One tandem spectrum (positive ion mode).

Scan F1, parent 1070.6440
SHORT (below 5%) at m/z 330.1646 [C18H24N3OS+], 154.1595 [C10H20N+].
MEDIUM (5-20%) at m/z 475.2219, 403.8095, 362.1406, 352.2494, 263.0705, 261.1277, 247.1114 [C10H19N2O3S+], 227.1755 [C12H23N2O2+], 223.2053, 219.1172, 215.1391 [C10H19N2O3+], 201.1241 [C9H17N2O3+], 199.1814 [C11H23N2O+], 197.1292 [C10H17N2O2+], 182.0453, 169.1340 [C9H17N2O+], 155.1180 [C8H15N2O+], 132.1020 [C6H14NO2+], 130.0503 [C5H8NO3+], 102.0553 [C4H8NO2+], 91.8874, 72.0813 [C4H10N+].
TALL (above 20% of base peak) at m/z 180.1021 [C10H14NO2+], 86.0967 [C5H12N+], 84.0448 [C4H6NO+], 56.0501 [C3H6N+].
Tentative composition C52H92N7O14S+. (p = 0.68). RT 10.7 min.

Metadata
Source given for the study: AH 48
Acquired on: Q Exactive
Data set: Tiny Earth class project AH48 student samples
Tags: Tiny Earth, AH 48, student experiment
